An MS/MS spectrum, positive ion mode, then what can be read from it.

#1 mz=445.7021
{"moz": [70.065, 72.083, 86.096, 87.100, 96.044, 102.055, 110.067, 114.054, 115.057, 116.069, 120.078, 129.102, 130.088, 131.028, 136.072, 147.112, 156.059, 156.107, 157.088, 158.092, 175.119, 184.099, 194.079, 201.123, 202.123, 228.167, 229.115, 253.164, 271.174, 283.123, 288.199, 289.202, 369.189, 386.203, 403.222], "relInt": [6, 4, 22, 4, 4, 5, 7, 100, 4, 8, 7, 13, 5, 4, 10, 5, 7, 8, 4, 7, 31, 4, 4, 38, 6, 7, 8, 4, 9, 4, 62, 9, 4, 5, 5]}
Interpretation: Low-mass fragments fit 158.092 C6H12N3O2+, 147.112 C6H15N2O2+, 102.055 C4H8NO2+, 86.096 C5H12N+, 70.065 C4H8N+. Formula: undetermined. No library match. Eluted at 3.7 min.

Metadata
Source given for the study: food metagenome
Mass spectrometer: maXis
Run details: method: C18 reversed-phase UHPLC, maXis Impact, positive mode; extract: ethanol; material: turkey
Project: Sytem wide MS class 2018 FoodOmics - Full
